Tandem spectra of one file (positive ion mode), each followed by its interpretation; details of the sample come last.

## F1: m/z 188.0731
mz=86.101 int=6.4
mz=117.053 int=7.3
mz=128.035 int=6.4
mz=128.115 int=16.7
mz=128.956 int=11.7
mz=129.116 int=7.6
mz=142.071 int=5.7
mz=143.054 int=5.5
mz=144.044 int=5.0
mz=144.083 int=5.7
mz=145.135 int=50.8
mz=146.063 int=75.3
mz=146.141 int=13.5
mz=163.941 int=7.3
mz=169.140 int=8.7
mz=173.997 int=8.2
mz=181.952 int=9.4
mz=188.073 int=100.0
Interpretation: Tentative composition C8H14NO2S+. A better scan would help confirm this. Retention time: 0.9 min.

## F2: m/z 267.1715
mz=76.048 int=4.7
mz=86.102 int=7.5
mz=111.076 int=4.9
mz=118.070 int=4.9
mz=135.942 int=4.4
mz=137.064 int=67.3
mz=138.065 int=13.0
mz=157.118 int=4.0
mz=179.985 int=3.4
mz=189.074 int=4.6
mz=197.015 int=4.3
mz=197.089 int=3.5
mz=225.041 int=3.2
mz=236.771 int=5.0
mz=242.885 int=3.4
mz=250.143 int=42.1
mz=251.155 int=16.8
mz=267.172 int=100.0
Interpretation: The ion is C14H23N2O3+. A better scan would help confirm this. Retention time: 0.9 min.

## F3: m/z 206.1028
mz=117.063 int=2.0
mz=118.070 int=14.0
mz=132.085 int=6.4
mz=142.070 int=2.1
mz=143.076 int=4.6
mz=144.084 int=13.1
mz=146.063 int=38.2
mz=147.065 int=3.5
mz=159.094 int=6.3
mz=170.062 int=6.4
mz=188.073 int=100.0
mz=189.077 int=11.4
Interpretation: Tentative composition C8H16NO5+. This spectrum alone may not be enough to confirm it. Some main peaks are unassigned, so the spectrum may be mixed. Retention time: 0.9 min.

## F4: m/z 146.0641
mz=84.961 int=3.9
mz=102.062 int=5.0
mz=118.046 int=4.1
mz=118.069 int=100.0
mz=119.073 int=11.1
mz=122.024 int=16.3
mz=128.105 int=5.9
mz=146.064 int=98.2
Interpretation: Tentative composition C6H12NOS+. Confidence 0.73. Retention time: 0.9 min.
Fragment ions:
118.069 C5H12NS+ loss of CO
146.064 C6H12NOS+ (precursor)

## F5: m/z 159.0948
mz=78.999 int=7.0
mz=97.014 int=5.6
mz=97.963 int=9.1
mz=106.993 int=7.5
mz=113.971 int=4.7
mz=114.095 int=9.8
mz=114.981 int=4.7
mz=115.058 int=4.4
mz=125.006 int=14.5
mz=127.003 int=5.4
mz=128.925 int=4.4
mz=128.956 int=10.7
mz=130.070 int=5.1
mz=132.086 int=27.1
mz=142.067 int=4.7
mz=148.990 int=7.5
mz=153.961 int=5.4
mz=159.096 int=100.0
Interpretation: Losses from the precursor: NH3 to 142.067. Formula: undetermined. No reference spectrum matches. Retention time: 0.9 min.

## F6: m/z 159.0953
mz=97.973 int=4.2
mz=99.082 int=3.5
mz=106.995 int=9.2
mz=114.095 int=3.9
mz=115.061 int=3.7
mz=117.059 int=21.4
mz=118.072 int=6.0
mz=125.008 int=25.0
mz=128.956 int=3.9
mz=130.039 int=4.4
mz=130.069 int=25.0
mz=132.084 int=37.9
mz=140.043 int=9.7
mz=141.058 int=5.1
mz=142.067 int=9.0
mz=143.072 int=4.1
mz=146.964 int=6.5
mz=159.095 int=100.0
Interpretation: Tentative composition C7H15N2S+. Retention time: 0.9 min.

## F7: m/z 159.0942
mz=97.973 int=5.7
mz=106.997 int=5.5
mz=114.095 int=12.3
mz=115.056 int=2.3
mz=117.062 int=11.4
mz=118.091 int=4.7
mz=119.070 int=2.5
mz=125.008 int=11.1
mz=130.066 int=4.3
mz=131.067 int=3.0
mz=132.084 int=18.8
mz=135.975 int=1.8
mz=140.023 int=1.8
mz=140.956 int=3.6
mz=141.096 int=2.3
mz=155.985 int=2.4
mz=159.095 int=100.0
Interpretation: By mass alone: 130.066 C9H8N+. Possible markers: 130.066 (indole methylene). Formula: undetermined. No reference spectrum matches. Retention time: 0.9 min.

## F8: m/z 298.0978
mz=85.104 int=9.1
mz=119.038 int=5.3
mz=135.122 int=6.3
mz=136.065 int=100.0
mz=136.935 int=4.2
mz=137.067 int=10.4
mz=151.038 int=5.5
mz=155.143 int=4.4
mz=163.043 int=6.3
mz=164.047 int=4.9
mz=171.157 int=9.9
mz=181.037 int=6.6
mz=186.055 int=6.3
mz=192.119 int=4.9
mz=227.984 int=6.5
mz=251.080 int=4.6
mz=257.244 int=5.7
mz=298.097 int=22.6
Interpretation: Likely formula C11H15N5O3S ([M+H]+, ion C11H16N5O3S+). Confidence 0.84. Retention time: 1.1 min.
Chance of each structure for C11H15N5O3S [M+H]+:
5'-methylthioadenosine, CSCC1OC(n2cnc3c(N)ncnc32)C(O)C1O 0.26
CSC1C(O)C(CO)OC1n1cnc2c(N)ncnc21 0.12
CC1(n2cnc3c(N)ncnc32)OC(CO)C(O)C1S 0.05
other 0.57
Fragment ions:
163.043 C6H11O3S+
181.037 C6H5N4O3+
298.097 C11H16N5O3S+ (precursor)

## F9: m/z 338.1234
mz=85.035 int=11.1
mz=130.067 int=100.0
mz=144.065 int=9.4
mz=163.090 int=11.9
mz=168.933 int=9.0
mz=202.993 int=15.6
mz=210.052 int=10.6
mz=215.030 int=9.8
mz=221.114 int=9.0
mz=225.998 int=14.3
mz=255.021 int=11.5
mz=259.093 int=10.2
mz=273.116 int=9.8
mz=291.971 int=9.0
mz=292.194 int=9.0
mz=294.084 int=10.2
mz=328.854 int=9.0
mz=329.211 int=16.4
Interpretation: Tentative composition C16H20NO7+. A better scan would help confirm this. Retention time: 1.1 min.

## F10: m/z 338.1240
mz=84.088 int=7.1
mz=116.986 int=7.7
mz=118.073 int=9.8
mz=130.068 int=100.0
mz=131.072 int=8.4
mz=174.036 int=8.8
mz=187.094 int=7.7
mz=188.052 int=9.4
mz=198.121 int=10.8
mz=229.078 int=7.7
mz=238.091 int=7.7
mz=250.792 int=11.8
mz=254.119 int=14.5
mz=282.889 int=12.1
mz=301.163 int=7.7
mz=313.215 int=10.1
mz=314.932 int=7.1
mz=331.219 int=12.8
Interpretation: Tentative composition C16H20NO7+. A better scan would help confirm this. Retention time: 1.1 min.

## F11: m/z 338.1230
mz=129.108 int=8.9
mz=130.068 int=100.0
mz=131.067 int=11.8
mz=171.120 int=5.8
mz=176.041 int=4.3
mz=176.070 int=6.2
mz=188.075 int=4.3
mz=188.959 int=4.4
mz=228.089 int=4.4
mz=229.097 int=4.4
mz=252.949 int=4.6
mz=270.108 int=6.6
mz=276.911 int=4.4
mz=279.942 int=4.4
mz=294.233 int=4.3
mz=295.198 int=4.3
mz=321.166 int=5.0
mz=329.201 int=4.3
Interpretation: Tentative composition C16H20NO7+. Retention time: 1.2 min.

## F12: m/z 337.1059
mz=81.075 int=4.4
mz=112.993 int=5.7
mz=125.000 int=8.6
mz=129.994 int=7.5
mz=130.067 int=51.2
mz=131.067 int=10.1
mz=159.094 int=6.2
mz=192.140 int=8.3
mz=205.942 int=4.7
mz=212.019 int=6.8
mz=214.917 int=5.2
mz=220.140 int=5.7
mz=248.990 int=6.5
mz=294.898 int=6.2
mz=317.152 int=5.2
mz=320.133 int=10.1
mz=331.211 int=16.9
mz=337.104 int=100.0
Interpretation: Tentative composition C18H18NaO5+. Another ion of the same compound would help confirm this. Retention time: 1.2 min.

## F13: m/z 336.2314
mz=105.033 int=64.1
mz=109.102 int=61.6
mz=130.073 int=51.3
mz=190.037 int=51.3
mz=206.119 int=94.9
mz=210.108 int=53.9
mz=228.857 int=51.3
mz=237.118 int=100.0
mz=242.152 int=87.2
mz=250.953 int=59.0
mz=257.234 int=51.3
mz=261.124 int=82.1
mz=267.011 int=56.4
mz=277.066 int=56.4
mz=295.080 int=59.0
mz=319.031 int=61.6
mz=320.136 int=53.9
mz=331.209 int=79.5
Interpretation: Tentative composition C18H30N3O3+. A better scan would help confirm this. Some main peaks are unassigned, so the spectrum may be mixed. Retention time: 1.3 min.

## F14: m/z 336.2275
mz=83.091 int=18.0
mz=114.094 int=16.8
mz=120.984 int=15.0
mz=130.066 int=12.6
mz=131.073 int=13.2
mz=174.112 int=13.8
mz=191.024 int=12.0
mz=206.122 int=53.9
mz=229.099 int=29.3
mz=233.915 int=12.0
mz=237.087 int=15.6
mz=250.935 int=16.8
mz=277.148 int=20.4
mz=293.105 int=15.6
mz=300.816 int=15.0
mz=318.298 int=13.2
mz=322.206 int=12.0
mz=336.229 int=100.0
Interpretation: The ion is C18H30N3O3+. A better scan would help confirm this. Some main peaks are unassigned, so the spectrum may be mixed. Retention time: 1.3 min.

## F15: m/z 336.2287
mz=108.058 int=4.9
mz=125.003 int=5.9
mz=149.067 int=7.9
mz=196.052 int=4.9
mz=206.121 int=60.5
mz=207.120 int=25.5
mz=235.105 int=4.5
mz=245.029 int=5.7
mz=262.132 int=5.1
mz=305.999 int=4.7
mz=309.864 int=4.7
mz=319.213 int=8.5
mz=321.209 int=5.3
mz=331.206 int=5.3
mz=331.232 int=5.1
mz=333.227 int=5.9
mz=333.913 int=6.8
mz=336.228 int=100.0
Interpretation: The ion is C18H30N3O3+. A better scan would help confirm this. Retention time: 1.3 min.

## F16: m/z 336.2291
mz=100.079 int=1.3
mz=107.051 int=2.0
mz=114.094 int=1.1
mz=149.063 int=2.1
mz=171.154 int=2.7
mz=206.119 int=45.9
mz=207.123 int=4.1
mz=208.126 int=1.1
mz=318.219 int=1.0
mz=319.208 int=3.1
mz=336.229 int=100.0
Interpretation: Likely formula C18H29N3O3 ([M+H]+, ion C18H30N3O3+). A better scan would help confirm this. Confidence 0.77. Retention time: 1.4 min.
Fragment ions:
206.119 C12H16NO2+
336.229 C18H30N3O3+ (precursor)

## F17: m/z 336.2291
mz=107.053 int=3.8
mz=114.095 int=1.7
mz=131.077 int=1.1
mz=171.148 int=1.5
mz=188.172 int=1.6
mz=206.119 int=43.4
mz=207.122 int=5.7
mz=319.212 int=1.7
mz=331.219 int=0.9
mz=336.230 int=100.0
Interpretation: Tentative composition C18H30N3O3+. A better scan would help confirm this. Retention time: 1.5 min.

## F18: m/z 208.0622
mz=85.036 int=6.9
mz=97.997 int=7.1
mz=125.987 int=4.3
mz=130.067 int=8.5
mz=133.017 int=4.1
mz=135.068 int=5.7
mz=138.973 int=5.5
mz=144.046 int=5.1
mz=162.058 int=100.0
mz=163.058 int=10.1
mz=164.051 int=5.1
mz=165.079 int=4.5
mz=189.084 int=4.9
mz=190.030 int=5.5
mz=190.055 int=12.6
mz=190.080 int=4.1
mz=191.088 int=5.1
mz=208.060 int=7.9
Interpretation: Tentative composition C10H10NO4+. A better scan would help confirm this. Retention time: 1.5 min.

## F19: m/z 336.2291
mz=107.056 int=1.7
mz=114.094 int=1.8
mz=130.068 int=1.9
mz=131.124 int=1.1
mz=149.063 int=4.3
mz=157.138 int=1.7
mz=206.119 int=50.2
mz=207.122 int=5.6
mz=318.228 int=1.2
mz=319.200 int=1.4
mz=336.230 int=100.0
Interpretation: Tentative composition C18H30N3O3+. A better scan would help confirm this. Confidence 0.69. Retention time: 1.5 min.
Fragment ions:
206.119 C12H16NO2+
336.230 C18H30N3O3+ (precursor)

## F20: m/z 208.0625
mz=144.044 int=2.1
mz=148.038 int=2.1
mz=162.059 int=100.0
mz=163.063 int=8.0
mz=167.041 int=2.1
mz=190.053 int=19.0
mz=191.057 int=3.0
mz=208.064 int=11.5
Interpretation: Tentative composition C7H14NO4S+. A better scan would help confirm this. Confidence 0.75. Retention time: 1.5 min.
Fragment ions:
162.059 C6H12NO2S+ loss of CH2O2
190.053 C7H12NO3S+ loss of H2O
208.064 C7H14NO4S+ (precursor)

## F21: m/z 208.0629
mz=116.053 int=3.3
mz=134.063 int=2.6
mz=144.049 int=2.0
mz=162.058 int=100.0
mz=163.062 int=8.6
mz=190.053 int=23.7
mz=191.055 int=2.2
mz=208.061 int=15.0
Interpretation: Likely formula C7H13NO4S ([M+H]+, ion C7H14NO4S+). Likely class: Carboxylic acids and derivatives. Confidence 0.75. Retention time: 1.5 min.
Fragment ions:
162.058 C6H12NO2S+ loss of CH2O2
190.053 C7H12NO3S+ loss of H2O
208.061 C7H14NO4S+ (precursor)

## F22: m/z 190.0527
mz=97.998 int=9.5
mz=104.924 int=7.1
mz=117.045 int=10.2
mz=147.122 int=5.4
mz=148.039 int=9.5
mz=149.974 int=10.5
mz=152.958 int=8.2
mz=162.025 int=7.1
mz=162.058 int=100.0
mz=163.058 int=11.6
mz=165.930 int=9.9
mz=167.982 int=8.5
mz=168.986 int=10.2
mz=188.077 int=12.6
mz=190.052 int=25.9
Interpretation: Likely formula C7H11NO3S ([M+H]+, ion C7H12NO3S+). A better scan would help confirm this. Confidence 0.90. Retention time: 1.5 min.
Chance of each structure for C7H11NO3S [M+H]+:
CC(NC1CCSC1=O)C(=O)O 0.10
CC1(C)SCC(C(=O)O)N1C=O 0.09
3-[formyl(methyl)amino]thiolane-3-carboxylic acid, CN(C=O)C1(C(=O)O)CCSC1 0.04
3-formyl-5,5-dimethyl-1,3-thiazolidine-4-carboxylic acid, CC1(C)SCN(C=O)C1C(=O)O 0.03
6,6-dimethyl-5-oxothiomorpholine-3-carboxylic acid, CC1(C)SCC(C(=O)O)NC1=O 0.03
other 0.71
Fragment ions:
162.058 C6H12NO2S+ loss of CO
190.052 C7H12NO3S+ (precursor)

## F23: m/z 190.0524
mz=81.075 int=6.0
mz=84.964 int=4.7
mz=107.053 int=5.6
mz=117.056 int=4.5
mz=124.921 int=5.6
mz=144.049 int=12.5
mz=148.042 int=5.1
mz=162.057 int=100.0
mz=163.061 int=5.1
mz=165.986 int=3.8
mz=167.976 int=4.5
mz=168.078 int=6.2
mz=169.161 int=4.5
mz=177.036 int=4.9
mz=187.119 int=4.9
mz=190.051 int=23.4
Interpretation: The ion is C7H12NO3S+. A better scan would help confirm this. Retention time: 1.5 min.

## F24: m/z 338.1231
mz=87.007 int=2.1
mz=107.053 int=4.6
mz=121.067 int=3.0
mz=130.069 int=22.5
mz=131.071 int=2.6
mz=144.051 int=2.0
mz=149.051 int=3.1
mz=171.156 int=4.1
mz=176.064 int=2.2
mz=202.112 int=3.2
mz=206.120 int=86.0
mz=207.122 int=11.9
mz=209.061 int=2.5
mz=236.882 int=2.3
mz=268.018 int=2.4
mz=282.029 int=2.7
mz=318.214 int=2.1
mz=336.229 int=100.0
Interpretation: Tentative composition C16H20NO7+. A better scan would help confirm this. Some main peaks are unassigned, so the spectrum may be mixed. Retention time: 1.6 min.

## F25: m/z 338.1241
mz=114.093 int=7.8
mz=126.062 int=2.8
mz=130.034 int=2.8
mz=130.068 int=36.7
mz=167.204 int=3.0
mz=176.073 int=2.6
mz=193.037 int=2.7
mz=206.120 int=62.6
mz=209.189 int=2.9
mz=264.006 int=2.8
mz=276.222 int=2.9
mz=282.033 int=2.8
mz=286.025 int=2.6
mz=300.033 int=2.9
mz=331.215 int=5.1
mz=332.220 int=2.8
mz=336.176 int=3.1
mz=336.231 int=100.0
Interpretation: Tentative composition C16H20NO7+. A better scan would help confirm this. Retention time: 1.6 min.

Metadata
Sample origin: Homo sapiens
MS platform: impact
Sample metadata: time: day 6; material: feces; extract: ethanol-water (9:1); method: C18 reverse phase, ESI positive, Maxis Impact HD; clinical group: healthy
Dataset: Malawi Legume Study
Repository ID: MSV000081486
